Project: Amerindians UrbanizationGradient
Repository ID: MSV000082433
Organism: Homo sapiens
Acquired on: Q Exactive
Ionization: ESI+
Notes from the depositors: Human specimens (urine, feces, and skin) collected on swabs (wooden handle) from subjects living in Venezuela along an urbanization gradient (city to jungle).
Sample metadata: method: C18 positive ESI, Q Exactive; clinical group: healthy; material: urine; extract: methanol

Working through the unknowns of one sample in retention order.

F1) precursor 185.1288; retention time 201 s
185.1286 (21%) (C9H17N2O2+ precursor)
143.1180 (15%) (C7H15N2O+ loss of C2H2O)
126.0914 (100%) (C7H12NO+ loss of C2H5NO)
125.1074 (26%) (C7H13N2+ loss of C2H4O2)
109.0648 (7%) (C7H9O+ loss of C2H8N2O)
100.0757 (7%) (C5H10NO+ loss of C4H7NO)
98.0601 (6%) (C5H8NO+ loss of C4H9NO)
84.9598 (16%)
83.0857 (7%) (C6H11+)
Best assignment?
Likely formula C9H16N2O2 ([M+H]+, ion C9H17N2O2+).
Possible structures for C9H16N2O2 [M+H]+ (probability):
  N-[3-(2-oxopyrrolidin-1-yl)propyl]acetamide, CC(=O)NCCCN1CCCC1=O (35%)
  other (65%)

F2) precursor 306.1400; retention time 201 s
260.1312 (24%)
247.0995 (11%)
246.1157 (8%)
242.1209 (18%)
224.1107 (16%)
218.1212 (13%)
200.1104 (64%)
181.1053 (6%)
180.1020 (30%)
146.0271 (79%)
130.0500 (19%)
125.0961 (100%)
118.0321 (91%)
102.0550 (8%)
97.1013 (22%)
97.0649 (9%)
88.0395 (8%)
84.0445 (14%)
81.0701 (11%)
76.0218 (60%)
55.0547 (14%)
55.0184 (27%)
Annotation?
Low-mass fragments fit 102.0550 C4H8NO2+, 97.1013 C7H13+, 88.0395 C3H6NO2+, 84.0445 C4H6NO+, 81.0701 C6H9+, 55.0547 C4H7+, 55.0184 C3H3O+.

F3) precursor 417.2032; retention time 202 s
417.1987 (37%) (C22H29N2O6+ precursor)
357.1815 (30%) (C20H25N2O4+ loss of C2H4O2)
292.1174 (83%) (C15H18NO5+)
275.1754 (22%) (C16H23N2O2+)
274.1068 (20%) (C15H16NO4+)
232.0970 (100%) (C13H14NO3+)
223.1697 (11%) (C14H23O2+)
168.1018 (19%) (C9H14NO2+)
167.0939 (9%)
166.0863 (58%) (C9H12NO2+)
150.0914 (96%) (C9H12NO+)
149.0234 (20%) (C8H5O3+)
135.1174 (9%) (C10H15+)
126.0913 (21%) (C7H12NO+)
121.1013 (13%) (C9H13+)
109.1012 (8%) (C8H13+)
108.0809 (9%) (C7H10N+)
95.0856 (13%) (C7H11+)
93.0698 (9%) (C7H9+)
83.0858 (15%) (C6H11+)
81.0701 (12%) (C6H9+)
55.0547 (9%) (C4H7+)
Which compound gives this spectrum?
Best ion formula, uncertain: C22H29N2O6+.

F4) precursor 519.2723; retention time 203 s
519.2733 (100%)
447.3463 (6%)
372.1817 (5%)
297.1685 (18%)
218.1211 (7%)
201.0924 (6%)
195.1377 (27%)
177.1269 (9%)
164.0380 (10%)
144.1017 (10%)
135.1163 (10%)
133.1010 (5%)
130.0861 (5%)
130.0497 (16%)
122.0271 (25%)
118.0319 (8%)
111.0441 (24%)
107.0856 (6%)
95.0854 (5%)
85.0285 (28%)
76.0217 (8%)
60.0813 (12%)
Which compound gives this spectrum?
Low-mass fragments fit 135.1163 C10H15+, 133.1010 C10H13+, 130.0497 C5H8NO3+, 107.0856 C8H11+, 95.0854 C7H11+, 85.0285 C4H5O2+, 60.0813 C3H10N+. Often a marker: 85.0285 (the acylcarnitine marker); isomers are possible.

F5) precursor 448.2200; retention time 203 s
237.1833 (4%)
237.1485 (38%) (C14H21O3+)
209.0961 (8%) (C15H13O+)
181.0859 (100%) (C10H13O3+)
135.0804 (12%) (C9H11O+)
Annotation?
Best ion formula, uncertain: C20H34NO10+.

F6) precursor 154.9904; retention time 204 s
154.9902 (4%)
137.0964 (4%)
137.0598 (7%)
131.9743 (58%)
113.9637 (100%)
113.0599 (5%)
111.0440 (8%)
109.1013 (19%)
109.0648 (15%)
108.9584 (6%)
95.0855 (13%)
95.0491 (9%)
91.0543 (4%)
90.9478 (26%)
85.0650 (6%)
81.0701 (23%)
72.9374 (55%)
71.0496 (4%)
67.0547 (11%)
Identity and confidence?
Likely inorganic or metal-containing ion.

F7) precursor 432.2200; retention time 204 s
257.0807 (100%)
239.1642 (65%) (C14H23O3+)
237.1848 (19%) (C15H25O2+)
221.1539 (90%) (C14H21O2+)
209.0963 (9%) (C15H13O+)
203.1794 (12%) (C15H23+)
203.1431 (49%) (C14H19O+)
185.1325 (17%) (C14H17+)
175.1482 (16%) (C13H19+)
161.1327 (28%) (C12H17+)
159.1170 (9%) (C12H15+)
153.0910 (10%) (C9H13O2+)
153.0183 (11%) (C7H5O4+)
147.1169 (9%) (C11H15+)
133.1012 (8%) (C10H13+)
131.0491 (9%) (C9H7O+)
121.1012 (9%) (C9H13+)
119.0856 (12%) (C9H11+)
109.1012 (14%) (C8H13+)
107.0856 (11%) (C8H11+)
95.0855 (17%) (C7H11+)
81.0700 (11%) (C6H9+)
Best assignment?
Likely formula C20H30O9 ([M+NH4]+, ion C20H34NO9+).

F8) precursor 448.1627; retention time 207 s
256.1050 (6%)
255.1015 (100%) (C16H15O3+)
237.1850 (29%)
237.1484 (14%) (C14H21O3+)
219.1384 (5%) (C14H19O2+)
210.0995 (5%)
209.0962 (93%) (C15H13O+)
181.0859 (17%) (C10H13O3+)
177.1276 (7%) (C12H17O+)
177.0547 (5%) (C10H9O3+)
121.1012 (4%) (C9H13+)
109.1013 (6%) (C8H13+)
105.0335 (22%) (C7H5O+)
95.0856 (8%) (C7H11+)
85.0286 (4%) (C4H5O2+)
Which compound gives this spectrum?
Likely Ketoprofen glucuronide, CC(C(=O)OC1OC(C(=O)O)C(O)C(O)C1O)c1cccc(C(=O)c2ccccc2)c1 or a close isomer (C22H22O9, [M+NH4]+).
Possible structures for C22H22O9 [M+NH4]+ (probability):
  Ketoprofen glucuronide, CC(C(=O)OC1OC(C(=O)O)C(O)C(O)C1O)c1cccc(C(=O)c2ccccc2)c1 (71%)
  CC(C(=O)OC1C(O)OC(C(=O)O)C(O)C1O)c1cccc(C(=O)c2ccccc2)c1 (5%)
  other (24%)

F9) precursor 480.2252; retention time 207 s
269.1566 (26%)
251.2011 (5%) (C16H27O2+)
222.1575 (6%)
221.1538 (100%) (C14H21O2+)
203.1431 (30%) (C14H19O+)
185.1326 (14%) (C14H17+)
175.1481 (6%) (C13H19+)
175.1118 (9%) (C12H15O+)
161.1326 (31%) (C12H17+)
161.0962 (4%) (C11H13O+)
159.1168 (6%) (C12H15+)
147.0804 (8%) (C10H11O+)
141.0182 (11%) (C6H5O4+)
133.1012 (5%) (C10H13+)
119.0856 (7%) (C9H11+)
107.0856 (10%) (C8H11+)
105.0700 (5%) (C8H9+)
95.0856 (4%) (C7H11+)
93.0700 (5%) (C7H9+)
81.0700 (5%) (C6H9+)
Best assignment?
Best ion formula, uncertain: C24H34NO9+. This scan alone may not settle the call.

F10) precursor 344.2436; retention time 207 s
344.2433 (100%) (C18H34NO5+ precursor)
285.1690 (7%) (C15H25O5+ loss of C3H9N)
145.0496 (4%) (C6H9O4+)
144.1019 (6%) (C7H14NO2+)
141.1273 (48%) (C9H17O+)
123.1168 (81%) (C9H15+)
85.0285 (16%) (C4H5O2+)
81.0700 (55%) (C6H9+)
67.0546 (23%) (C5H7+)
60.0813 (17%) (C3H10N+)
Best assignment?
Likely formula C18H33NO5 ([M+H]+, ion C18H34NO5+).

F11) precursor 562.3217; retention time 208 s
562.3227 (33%) (C27H48NO11+ precursor)
387.2939 (7%)
386.2905 (95%) (C21H40NO5+)
309.2052 (4%) (C18H29O4+)
207.1745 (6%) (C14H23O+)
189.1638 (13%) (C14H21+)
144.1024 (5%) (C7H14NO2+)
123.1171 (5%) (C9H15+)
109.1012 (6%) (C8H13+)
107.0856 (5%) (C8H11+)
95.0854 (5%) (C7H11+)
85.0285 (100%) (C4H5O2+)
81.0701 (6%) (C6H9+)
69.0703 (5%) (C5H9+)
60.0812 (16%) (C3H10N+)
Which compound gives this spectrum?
Likely formula C27H47NO11 ([M+H]+, ion C27H48NO11+).

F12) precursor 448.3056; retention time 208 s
412.2848 (48%) (C26H38NO3+ loss of 2 H2O)
337.2523 (56%) (C24H33O+)
319.2417 (40%) (C24H31+)
256.1048 (11%)
255.1015 (100%)
237.1848 (51%) (C15H25O2+)
227.1433 (26%) (C16H19O+)
213.1638 (11%) (C16H21+)
211.1482 (14%) (C16H19+)
209.1320 (34%) (C16H17+)
209.0962 (85%) (C15H13O+)
199.1482 (13%) (C15H19+)
177.1274 (11%) (C12H17O+)
159.1169 (15%) (C12H15+)
158.0813 (11%) (C7H12NO3+)
145.1012 (11%) (C11H13+)
121.1012 (13%) (C9H13+)
109.1012 (15%) (C8H13+)
105.0335 (20%) (C7H5O+)
95.0856 (19%) (C7H11+)
81.0701 (10%) (C6H9+)
76.0395 (34%) (C2H6NO2+)
What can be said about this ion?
Ion formula C26H42NO5+; adduct and structure open.
Possible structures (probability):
  CC(=CCC(=O)NCC(=O)O)C1CCC2C3C(O)CC4CC(O)CCC4(C)C3CCC12C as [M+H]+ (in silico) (6%)
  glycocholic acid, CC(CCC(=O)NCC(=O)O)C1CCC2C3C(O)CC4CC(O)CCC4(C)C3CC(O)C12C as [M+H-H2O]+ (4%)
  other (90%)

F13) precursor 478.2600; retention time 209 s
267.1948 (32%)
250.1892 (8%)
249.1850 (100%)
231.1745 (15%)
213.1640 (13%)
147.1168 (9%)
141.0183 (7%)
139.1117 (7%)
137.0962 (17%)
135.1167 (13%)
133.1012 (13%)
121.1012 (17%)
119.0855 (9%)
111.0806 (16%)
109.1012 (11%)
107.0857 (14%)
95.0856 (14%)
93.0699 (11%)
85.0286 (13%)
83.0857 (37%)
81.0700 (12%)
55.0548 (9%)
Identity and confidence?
Low-mass fragments fit 147.1168 C11H15+, 135.1167 C10H15+, 133.1012 C10H13+, 121.1012 C9H13+, 119.0855 C9H11+, 109.1012 C8H13+, 107.0857 C8H11+, 95.0856 C7H11+, 93.0699 C7H9+, 85.0286 C4H5O2+, 83.0857 C6H11+, 81.0700 C6H9+, 55.0548 C4H7+. Ranked ion formulas (unconfirmed): C29H36NO5+, score 0.25.

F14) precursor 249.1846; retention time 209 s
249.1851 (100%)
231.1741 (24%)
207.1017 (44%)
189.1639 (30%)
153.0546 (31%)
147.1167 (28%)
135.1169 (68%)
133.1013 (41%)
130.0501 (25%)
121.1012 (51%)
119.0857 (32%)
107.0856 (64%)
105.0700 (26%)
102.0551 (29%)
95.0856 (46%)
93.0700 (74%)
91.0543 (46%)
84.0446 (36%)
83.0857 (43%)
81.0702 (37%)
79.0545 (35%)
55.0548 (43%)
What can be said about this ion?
Losses from the precursor: H2O to 231.1741, C2H4O2 to 189.1639. Low-mass fragments fit 147.1167 C11H15+, 135.1169 C10H15+, 133.1013 C10H13+, 121.1012 C9H13+, 119.0857 C9H11+, 107.0856 C8H11+, 105.0700 C8H9+, 95.0856 C7H11+, 93.0700 C7H9+, 91.0543 C7H7+, 83.0857 C6H11+, 81.0702 C6H9+, 79.0545 C6H7+, 55.0548 C4H7+. Often a marker: 91.0543 (benzyl or tropylium); isomers are possible.

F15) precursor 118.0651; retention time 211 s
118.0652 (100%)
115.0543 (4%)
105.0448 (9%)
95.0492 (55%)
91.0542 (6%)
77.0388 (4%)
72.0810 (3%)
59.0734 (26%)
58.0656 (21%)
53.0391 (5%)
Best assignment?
Ion formula C8H8N+; adduct and structure open.

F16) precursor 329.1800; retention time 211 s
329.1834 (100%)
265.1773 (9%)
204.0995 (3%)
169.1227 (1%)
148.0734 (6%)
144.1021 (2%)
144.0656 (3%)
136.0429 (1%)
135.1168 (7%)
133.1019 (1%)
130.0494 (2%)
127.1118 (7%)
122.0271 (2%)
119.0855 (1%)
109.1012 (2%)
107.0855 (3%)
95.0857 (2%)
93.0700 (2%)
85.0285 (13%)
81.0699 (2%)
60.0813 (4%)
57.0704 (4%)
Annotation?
Low-mass fragments fit 169.1227 C10H17O2+, 144.0656 C6H10NO3+, 135.1168 C10H15+, 133.1019 C10H13+, 130.0494 C5H8NO3+, 119.0855 C9H11+, 109.1012 C8H13+, 107.0855 C8H11+, 95.0857 C7H11+, 93.0700 C7H9+, 85.0285 C4H5O2+, 81.0699 C6H9+, 60.0813 C3H10N+, 57.0704 C4H9+. Often a marker: 85.0285 (the acylcarnitine marker); isomers are possible.

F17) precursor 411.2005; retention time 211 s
337.2524 (12%)
235.1693 (100%) (C15H23O2+)
217.1589 (38%) (C15H21O+)
199.1480 (13%) (C15H19+)
189.1638 (51%) (C14H21+)
179.1067 (9%) (C11H15O2+)
175.1483 (20%) (C13H19+)
161.0964 (12%) (C11H13O+)
159.1169 (11%) (C12H15+)
147.1170 (23%) (C11H15+)
135.1168 (62%) (C10H15+)
133.1012 (31%) (C10H13+)
121.1012 (16%) (C9H13+)
119.0856 (25%) (C9H11+)
109.1012 (67%) (C8H13+)
107.0856 (56%) (C8H11+)
105.0699 (13%) (C8H9+)
95.0856 (26%) (C7H11+)
93.0699 (56%) (C7H9+)
85.0285 (15%) (C4H5O2+)
81.0701 (16%) (C6H9+)
69.0703 (9%) (C5H9+)
What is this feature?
Best ion formula, uncertain: C21H31O8+. Another ion of the same compound would help confirm this.

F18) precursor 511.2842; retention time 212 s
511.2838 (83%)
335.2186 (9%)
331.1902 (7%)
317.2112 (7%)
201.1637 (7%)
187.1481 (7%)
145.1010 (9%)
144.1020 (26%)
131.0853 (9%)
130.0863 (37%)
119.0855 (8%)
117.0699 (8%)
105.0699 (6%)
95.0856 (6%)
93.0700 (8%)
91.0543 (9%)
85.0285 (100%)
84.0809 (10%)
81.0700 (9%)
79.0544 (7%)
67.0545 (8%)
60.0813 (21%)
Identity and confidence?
Low-mass fragments fit 145.1010 C11H13+, 131.0853 C10H11+, 119.0855 C9H11+, 117.0699 C9H9+, 105.0699 C8H9+, 95.0856 C7H11+, 93.0700 C7H9+, 91.0543 C7H7+, 85.0285 C4H5O2+, 84.0809 C5H10N+, 81.0700 C6H9+, 79.0544 C6H7+, 67.0545 C5H7+, 60.0813 C3H10N+. Often a marker: 85.0285 (the acylcarnitine marker); isomers are possible. Ranked ion formulas (unconfirmed): C26H43N2O6S+, score 0.22.

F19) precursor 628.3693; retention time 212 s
448.3053 (6%) (C26H42NO5+)
430.2951 (34%) (C26H40NO4+)
413.2881 (11%)
412.2848 (100%)
338.2557 (5%)
337.2523 (52%) (C24H33O+)
319.2417 (27%) (C24H31+)
241.1951 (4%) (C18H25+)
227.1788 (8%) (C17H23+)
227.1434 (15%) (C16H19O+)
225.1640 (5%) (C17H21+)
213.1637 (11%) (C16H21+)
211.1482 (5%) (C16H19+)
209.1325 (18%) (C16H17+)
199.1480 (8%) (C15H19+)
159.1169 (6%) (C12H15+)
158.0813 (14%) (C7H12NO3+)
107.0856 (4%) (C8H11+)
76.0395 (19%) (C2H6NO2+)
Best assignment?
Likely formula C32H53NO11 ([M+H]+, ion C32H54NO11+).
Possible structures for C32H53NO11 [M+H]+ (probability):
  CC(CCC(=O)NCC(=O)O)C1CCC2C3C(O)CC4CC(OC5OC(CO)C(O)C(O)C5O)CCC4(C)C3CC(O)C12C (in silico) (8%)
  CC(CCC(=O)NCC(=O)O)C1CCC2C3C(O)CC4CC(O)CCC4(C)C3CC(OC3OC(CO)C(O)C(O)C3O)C12C (in silico) (3%)
  other (89%)

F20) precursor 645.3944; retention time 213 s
466.3164 (14%) (C26H44NO6+)
448.3057 (17%) (C26H42NO5+)
433.3316 (5%) (C27H45O4+)
431.2993 (5%)
430.2952 (53%)
415.3207 (17%) (C27H43O3+)
413.2885 (11%)
412.2848 (100%)
397.3104 (9%)
337.2523 (47%) (C24H33O+)
319.2418 (23%) (C24H31+)
253.1950 (9%) (C19H25+)
227.1790 (7%) (C17H23+)
227.1435 (11%) (C16H19O+)
213.1637 (10%) (C16H21+)
211.1483 (5%) (C16H19+)
209.1325 (14%) (C16H17+)
199.1481 (7%) (C15H19+)
159.1170 (6%) (C12H15+)
158.0813 (13%) (C7H12NO3+)
107.0855 (5%) (C8H11+)
76.0396 (13%) (C2H6NO2+)
What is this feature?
Likely formula C32H53NO11 ([M+NH4]+, ion C32H57N2O11+).
Possible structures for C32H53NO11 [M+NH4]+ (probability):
  CC(CCC(=O)NCC(=O)O)C1CCC2C3C(O)CC4CC(OC5OC(CO)C(O)C(O)C5O)CCC4(C)C3CC(O)C12C (in silico) (7%)
  CC(CCC(=O)NCC(=O)O)C1CCC2C3C(O)CC4CC(O)CCC4(C)C3CC(OC3OC(CO)C(O)C(O)C3O)C12C (in silico) (4%)
  other (89%)

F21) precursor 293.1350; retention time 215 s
293.1359 (100%) (C14H22NaO5+ precursor)
275.1640 (13%)
275.1265 (18%) (C14H20NaO4+ loss of H2O)
235.0103 (11%)
233.0154 (13%)
217.9896 (11%)
197.0807 (26%) (C10H13O4+ loss of C4H9NaO)
190.9859 (21%)
168.1018 (15%)
137.0600 (12%) (C8H9O2+)
133.1014 (14%) (C10H13+)
121.1013 (11%) (C9H13+)
116.9860 (11%)
107.0855 (13%) (C8H11+)
105.0698 (12%) (C8H9+)
98.9752 (17%)
95.0855 (14%) (C7H11+)
94.0322 (15%)
93.0699 (11%) (C7H9+)
81.0700 (14%) (C6H9+)
77.0055 (12%)
69.0703 (12%) (C5H9+)
Which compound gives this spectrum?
Best ion formula, uncertain: C14H22NaO5+. This scan alone may not settle the call.

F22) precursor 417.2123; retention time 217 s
389.1486 (35%)
363.1808 (49%) (C20H27O6+ loss of 3 H2O)
343.1426 (95%)
277.2149 (37%) (C18H29O2+)
232.9967 (46%)
223.1688 (39%) (C14H23O2+)
190.9861 (85%)
187.1480 (39%) (C14H19+)
186.9913 (40%)
133.1012 (42%) (C10H13+)
131.0854 (40%) (C10H11+)
121.1012 (48%) (C9H13+)
119.0855 (40%) (C9H11+)
116.9858 (55%)
109.1012 (60%) (C8H13+)
107.0855 (55%) (C8H11+)
98.9753 (66%)
95.0855 (74%) (C7H11+)
93.0699 (40%) (C7H9+)
83.0857 (100%) (C6H11+)
81.0700 (72%) (C6H9+)
67.0546 (39%) (C5H7+)
Best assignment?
Ion formula C20H33O9+; adduct and structure open. This scan alone may not settle the call.
